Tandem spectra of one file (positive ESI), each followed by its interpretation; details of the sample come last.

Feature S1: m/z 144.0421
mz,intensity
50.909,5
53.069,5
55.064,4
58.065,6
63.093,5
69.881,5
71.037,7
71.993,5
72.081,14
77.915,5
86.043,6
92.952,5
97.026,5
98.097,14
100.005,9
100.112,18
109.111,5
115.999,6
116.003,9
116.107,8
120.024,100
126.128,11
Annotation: Unassigned. Retention time: 14.0 min.

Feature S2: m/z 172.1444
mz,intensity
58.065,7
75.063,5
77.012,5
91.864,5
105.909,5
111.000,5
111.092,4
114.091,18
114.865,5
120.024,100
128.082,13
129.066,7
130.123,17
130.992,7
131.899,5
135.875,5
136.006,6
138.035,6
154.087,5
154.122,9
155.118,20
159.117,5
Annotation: Composition C8H18N3O+; not identified further. Much of the strong signal is not assigned to this ion. Retention time: 14.2 min.

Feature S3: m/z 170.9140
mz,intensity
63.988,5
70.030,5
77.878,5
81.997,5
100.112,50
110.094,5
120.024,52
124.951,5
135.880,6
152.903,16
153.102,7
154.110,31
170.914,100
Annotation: Losses from the precursor: H2O to 152.903. Retention time: 15.3 min.

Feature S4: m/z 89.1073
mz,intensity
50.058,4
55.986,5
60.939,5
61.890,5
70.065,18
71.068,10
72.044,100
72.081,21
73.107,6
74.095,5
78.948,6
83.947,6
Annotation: Best ion formula, uncertain: C4H13N2+. Much of the strong signal is not assigned to this ion. Retention time: 15.9 min.

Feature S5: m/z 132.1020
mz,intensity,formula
58.065,9,C3H8N+ (C3H6O2 lost)
64.035,4,
74.097,4,C4H12N+ (C2H2O2 lost)
88.076,100,C4H10NO+ (C2H4O lost)
95.888,5,
114.091,12,C6H12NO+ (H2O lost)
120.024,90,
Annotation: Ion C6H14NO2+, likely [M+H]+ of C6H13NO2; structure open. Confidence 0.86. Retention time: 14.1 min.
Candidates for C6H13NO2 [M+H]+, with the chance of each: 4-(2-Hydroxyethyl)morpholine, OCCN1CCOCC1, p=41% | something else, p=59%

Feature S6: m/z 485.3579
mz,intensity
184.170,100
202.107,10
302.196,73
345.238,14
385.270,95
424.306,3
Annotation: Formula candidates: C26H49N2O6+ (97% of fragment height). Retention time: 14.9 min.

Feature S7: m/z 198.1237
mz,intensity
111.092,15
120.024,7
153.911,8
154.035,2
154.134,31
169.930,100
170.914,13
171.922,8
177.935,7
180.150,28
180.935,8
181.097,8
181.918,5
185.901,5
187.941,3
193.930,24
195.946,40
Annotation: Best ion formula, uncertain: C9H16N3O2+. Much of the strong signal is not assigned to this ion. Retention time: 16.3 min.

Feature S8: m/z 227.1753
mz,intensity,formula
100.112,12,C6H14N+
117.139,3,
209.165,100,C12H21N2O+ (H2O lost)
227.175,18,C12H23N2O2+ (precursor)
Annotation: Ion C12H23N2O2+, likely [M+H]+ of C12H22N2O2; structure open. Confidence 0.80. Retention time: 14.8 min.
Candidates for C12H22N2O2 [M+H]+, with the chance of each: 1,8-diazacyclotetradecane-2,7-dione, O=C1CCCCC(=O)NCCCCCCN1, p=23% | something else, p=77%

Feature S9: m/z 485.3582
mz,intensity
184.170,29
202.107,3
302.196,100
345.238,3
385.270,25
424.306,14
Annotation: Formula candidates: C26H49N2O6+ (100% of fragment height). Retention time: 16.0 min.

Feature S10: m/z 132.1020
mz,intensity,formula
65.992,4,
87.877,4,
88.076,100,C4H10NO+ (C2H4O lost)
100.052,3,
106.876,3,
112.906,5,
114.092,12,C6H12NO+ (H2O lost)
120.024,33,
Annotation: Ion C6H14NO2+, likely [M+H]+ of C6H13NO2; structure open. Confidence 0.87. Retention time: 16.3 min.
Candidates for C6H13NO2 [M+H]+, with the chance of each: 4-(2-Hydroxyethyl)morpholine, OCCN1CCOCC1, p=41% | something else, p=59%

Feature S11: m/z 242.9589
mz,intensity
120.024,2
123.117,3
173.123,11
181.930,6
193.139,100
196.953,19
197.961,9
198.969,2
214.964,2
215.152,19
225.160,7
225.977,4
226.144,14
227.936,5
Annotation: Reads as iron adduct ion (FeC7H7O6+). Confidence 0.52. Retention time: 15.6 min.

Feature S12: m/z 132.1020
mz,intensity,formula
58.065,6,C3H8N+ (C3H6O2 lost)
70.095,5,
87.997,5,
88.076,100,C4H10NO+ (C2H4O lost)
114.091,11,C6H12NO+ (H2O lost)
120.024,51,
123.048,5,
Annotation: Ion C6H14NO2+, likely [M+H]+ of C6H13NO2; structure open. Confidence 0.86. Retention time: 14.7 min.
Candidates for C6H13NO2 [M+H]+, with the chance of each: 4-(2-Hydroxyethyl)morpholine, OCCN1CCOCC1, p=41% | something else, p=59%

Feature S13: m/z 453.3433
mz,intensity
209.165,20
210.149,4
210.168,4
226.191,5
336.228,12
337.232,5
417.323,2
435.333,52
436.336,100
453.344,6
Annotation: Composition C24H45N4O4+; not identified further. Much of the strong signal is not assigned to this ion. Retention time: 16.0 min.

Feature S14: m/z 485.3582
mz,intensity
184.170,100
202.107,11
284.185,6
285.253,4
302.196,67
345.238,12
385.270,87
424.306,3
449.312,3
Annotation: Formula candidates: C26H49N2O6+ (95% of fragment height). Retention time: 15.5 min.

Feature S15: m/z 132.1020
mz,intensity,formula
55.009,5,
56.072,5,
58.065,6,C3H8N+ (C3H6O2 lost)
88.076,100,C4H10NO+ (C2H4O lost)
114.091,12,C6H12NO+ (H2O lost)
115.932,6,
120.024,22,
Annotation: Ion C6H14NO2+, likely [M+H]+ of C6H13NO2; structure open. Confidence 0.87. Retention time: 15.8 min.
Candidates for C6H13NO2 [M+H]+, with the chance of each: 4-(2-Hydroxyethyl)morpholine, OCCN1CCOCC1, p=41% | something else, p=59%

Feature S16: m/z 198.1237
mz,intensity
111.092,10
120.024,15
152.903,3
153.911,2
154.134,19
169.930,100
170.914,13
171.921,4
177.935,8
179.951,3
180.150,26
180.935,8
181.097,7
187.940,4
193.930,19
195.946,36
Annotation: Best ion formula, uncertain: C9H16N3O2+. Much of the strong signal is not assigned to this ion. Retention time: 15.1 min.

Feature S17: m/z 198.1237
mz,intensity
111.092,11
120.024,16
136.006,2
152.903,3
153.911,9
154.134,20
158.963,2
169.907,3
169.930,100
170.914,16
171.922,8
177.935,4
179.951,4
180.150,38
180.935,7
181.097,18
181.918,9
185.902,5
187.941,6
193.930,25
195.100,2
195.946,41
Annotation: Best ion formula, uncertain: C9H16N3O2+. Much of the strong signal is not assigned to this ion. Retention time: 14.6 min.

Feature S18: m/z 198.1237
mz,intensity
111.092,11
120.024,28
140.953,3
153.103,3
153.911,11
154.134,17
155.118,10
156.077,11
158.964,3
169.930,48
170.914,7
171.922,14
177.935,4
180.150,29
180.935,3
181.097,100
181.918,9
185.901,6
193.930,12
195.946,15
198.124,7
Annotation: Ion C9H16N3O2+, likely [M+H]+ of C9H15N3O2; structure open. Much of the strong signal is not assigned to this ion. Retention time: 14.0 min.

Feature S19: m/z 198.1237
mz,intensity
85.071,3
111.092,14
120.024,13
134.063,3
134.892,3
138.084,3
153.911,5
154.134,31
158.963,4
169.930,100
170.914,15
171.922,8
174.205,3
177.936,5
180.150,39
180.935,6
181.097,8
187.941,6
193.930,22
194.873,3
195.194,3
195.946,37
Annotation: Best ion formula, uncertain: C9H16N3O2+. Much of the strong signal is not assigned to this ion. Retention time: 15.7 min.

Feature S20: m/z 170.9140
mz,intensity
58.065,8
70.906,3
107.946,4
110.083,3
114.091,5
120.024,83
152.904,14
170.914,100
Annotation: Likely inorganic or metal-containing ion. A better scan would help confirm this. Confidence 0.74. Retention time: 14.1 min.

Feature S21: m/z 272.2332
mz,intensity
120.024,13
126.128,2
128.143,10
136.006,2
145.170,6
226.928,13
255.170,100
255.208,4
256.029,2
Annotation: By mass alone: 145.170 C8H21N2+, 128.143 C8H18N+. Retention time: 16.0 min.

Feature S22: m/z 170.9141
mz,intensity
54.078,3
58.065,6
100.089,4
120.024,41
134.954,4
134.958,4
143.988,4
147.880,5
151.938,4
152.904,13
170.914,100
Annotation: Likely inorganic or metal-containing ion. A better scan would help confirm this. Confidence 0.65. Retention time: 14.7 min.

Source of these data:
Source given for the study: environmental samples
Instrument: LTQ Orbitrap Velos Pro
Study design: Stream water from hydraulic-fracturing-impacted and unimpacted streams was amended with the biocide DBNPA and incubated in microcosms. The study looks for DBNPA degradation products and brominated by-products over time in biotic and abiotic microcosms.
Time: day 14
Microcosm type: biotic
Material: stream water
Treatment: DBNPA biocide
Health: hydraulic fracturing impacted
Setting: Alex Branch stream
Project: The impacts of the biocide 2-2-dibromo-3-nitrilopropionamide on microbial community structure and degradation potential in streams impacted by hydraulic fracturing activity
